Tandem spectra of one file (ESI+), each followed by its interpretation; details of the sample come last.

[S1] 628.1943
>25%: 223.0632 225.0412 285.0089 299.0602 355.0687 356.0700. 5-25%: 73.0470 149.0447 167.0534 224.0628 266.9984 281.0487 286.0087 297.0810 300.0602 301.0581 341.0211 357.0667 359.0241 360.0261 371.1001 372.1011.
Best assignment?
Reads as siloxane background ion. It comes off at 9.5 min.

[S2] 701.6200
>25%: 384.3256 [C26H42NO+] 385.3289 401.3523 [C26H45N2O+] 665.5984 [C44H77N2O2+ loss of 2 H2O]. 5-25%: 355.2996 [C25H39O+] 402.3557 666.6008. <5%: 105.0691 117.0693 131.0853 [C10H11+] 145.1007 356.3020 367.2989 386.3320 403.3611 667.6025.
What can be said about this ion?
Tentative composition C44H81N2O4+. It comes off at 9.6 min.
Structure candidates for C44H80N2O4 [M+H]+, most likely first: CCCCCCC(O)CCCCCCCCCCC(=O)NCc1cccc(CNC(=O)CCCCCCCCCCC(O)CCCCCC)c1: 28%; CCCCCCC(O)CCCCCCCCCCC(=O)NCc1ccc(CNC(=O)CCCCCCCCCCC(O)CCCCCC)cc1: 17%; CCCCCCCC(O)CCCCCCCCCC(=O)NCc1cccc(CNC(=O)CCCCCCCCCC(O)CCCCCCC)c1: 3%; not listed: 52%

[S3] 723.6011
>25%: 723.6024 [C46H79N2O4+ precursor]. <5%: 183.0382 [C7H7N2O4+] 335.2590 [C24H33N+•] 595.4719 [C39H63O4+ loss of C7H16N2] 596.4786 [C39H64O4+•].
What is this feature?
Tentative composition C46H79N2O4+. A better scan would help confirm this. It comes off at 9.6 min.

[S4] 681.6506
>25%: 381.3828 [C24H49N2O+] 382.3871 645.6296 [C42H81N2O2+ loss of 2 H2O] 646.6330. 5-25%: 100.1118 [C6H14N+] 364.3563 [C24H46NO+] 383.3878 647.6382 663.6449. <5%: 117.1391 262.2519 365.3604 664.6461 681.6537 [C42H85N2O4+ precursor].
Annotation?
Tentatively CCCCCCC(O)CCCCCCCCCCC(=O)NCCCCCCNC(=O)CCCCCCCCCCC(O)CCCCCC or a related isomer (C42H84N2O4, [M+H]+). It comes off at 9.6 min.
Structure candidates for C42H84N2O4 [M+H]+, most likely first: CCCCCCC(O)CCCCCCCCCCC(=O)NCCCCCCNC(=O)CCCCCCCCCCC(O)CCCCCC: 51%; CCCCCCCCC(O)CCCCCCCCC(=O)NCCCCCCNC(=O)CCCCCCCCC(O)CCCCCCCC: 4%; not listed: 45%

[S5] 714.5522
>25%: 262.2521 [C18H32N+]. 5-25%: 250.2522 [C17H32N+] 263.2555 272.2580 [C16H34NO2+] 280.2627 [C18H34NO+] 504.4778 [C33H62NO2+] 516.4781 [C34H62NO2+ loss of C6H14O7] 517.4819 518.4911 [C34H64NO2+ loss of C6H12O7] 534.4880 [C34H64NO3+ loss of C6H12O6] 535.4915 696.5429. <5%: 233.2252 [C17H29+] 245.2248 281.2669 697.5422.
Identity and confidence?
A weak lead: HexCer 34:2;O3, C40H75NO9, [M+H]+. It comes off at 9.9 min.

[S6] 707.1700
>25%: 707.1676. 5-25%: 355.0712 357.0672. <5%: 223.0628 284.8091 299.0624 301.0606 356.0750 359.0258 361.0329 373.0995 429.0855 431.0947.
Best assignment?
Reads as siloxane background ion. A better scan would help confirm this. It comes off at 10.0 min.

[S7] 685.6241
>25%: 384.3255 [C26H42NO+] 386.3416 [C26H44NO+] 387.3451. 5-25%: 105.0689 [C8H9+] 355.3013 385.3295 401.3524 [C26H45N2O+] 402.3572 403.3669 [C26H47N2O+] 667.6146 [C44H79N2O2+ loss of H2O] 668.6164 [C44H80N2O2+•]. <5%: 131.0849 356.3055 367.3031 388.3525 404.3664.
What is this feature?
Tentative composition C44H81N2O3+. It comes off at 11.1 min.
Structure candidates for C44H80N2O3 [M+H]+, most likely first: CCCCCCCCCCCCCCCCCC(=O)NCc1cccc(CNC(=O)CCCCCCCCCCC(O)CCCCCC)c1: 26%; not listed: 74%

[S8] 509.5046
>25%: 254.2467 [C16H32NO+] 282.2788 [C18H36NO+]. 5-25%: 226.2149 [C14H28NO+] 253.2636 [C16H33N2+] 255.2516 271.2740 [C16H35N2O+] 281.2957 [C18H37N2+] 283.2822 299.3047 [C18H39N2O+] 310.3094 [C20H40NO+ loss of C12H25NO] 311.3144 327.3340 [C20H43N2O+ loss of C12H22O]. <5%: 225.2252 243.2432 [C14H31N2O+] 300.3085.
Annotation?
Tentatively N-[2-(tetradecanoylamino)ethyl]hexadecanamide, CCCCCCCCCCCCCCCC(=O)NCCNC(=O)CCCCCCCCCCCCC or a related isomer (C32H64N2O2, [M+H]+). It comes off at 11.2 min.
Structure candidates for C32H64N2O2 [M+H]+, most likely first: N-[2-(tetradecanoylamino)ethyl]hexadecanamide, CCCCCCCCCCCCCCCC(=O)NCCNC(=O)CCCCCCCCCCCCC: 50%; not listed: 50%

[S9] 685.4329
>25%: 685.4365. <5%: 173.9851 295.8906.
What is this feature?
[M+Na]+ of C42H63O4P, probably Tris(2,4-di-tert-butylphenyl)phosphate, CC(C)(C)c1ccc(OP(=O)(Oc2ccc(C(C)(C)C)cc2C(C)(C)C)Oc2ccc(C(C)(C)C)cc2C(C)(C)C)c(C(C)(C)C)c1. Another ion of the same compound would help confirm this. It comes off at 11.7 min.

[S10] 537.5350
>25%: 282.2784 [C18H36NO+]. 5-25%: 281.2947 [C18H37N2+] 283.2814 299.3057 [C18H39N2O+]. <5%: 284.2857 300.3077 537.5356 [C34H69N2O2+ precursor].
Which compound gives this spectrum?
Tentatively N-[2-(hexadecanoylamino)ethyl]hexadecanamide, CCCCCCCCCCCCCCCC(=O)NCCNC(=O)CCCCCCCCCCCCCCC or a related isomer (C34H68N2O2, [M+H]+). It comes off at 12.0 min.
Structure candidates for C34H68N2O2 [M+H]+, most likely first: N-[2-(hexadecanoylamino)ethyl]hexadecanamide, CCCCCCCCCCCCCCCC(=O)NCCNC(=O)CCCCCCCCCCCCCCC: 68%; not listed: 32%

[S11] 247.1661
>25%: 124.0857 [C6H10N3+ loss of C6H9N3] 148.0863 [C8H10N3+ loss of C4H9N3]. 5-25%: 107.0609 [C6H7N2+ loss of C6H12N4] 125.0884 165.1121 [C8H13N4+ loss of C4H6N2]. <5%: 83.0609 149.0822 187.1017.
Annotation?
Tentative composition C12H19N6+. It comes off at 13.1 min.

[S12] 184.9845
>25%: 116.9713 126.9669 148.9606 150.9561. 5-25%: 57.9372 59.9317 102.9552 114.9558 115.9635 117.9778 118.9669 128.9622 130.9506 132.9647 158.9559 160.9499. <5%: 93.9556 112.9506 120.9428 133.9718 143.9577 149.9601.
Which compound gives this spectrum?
Reads as inorganic or metal-containing ion. It comes off at 13.2 min.

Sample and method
Source given for the study: food metagenome
Acquired on: maXis
Method: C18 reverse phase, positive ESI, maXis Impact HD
Material: food
Extract: ethanol-water
Title: GFOP - Food - Plate1-26;28
MassIVE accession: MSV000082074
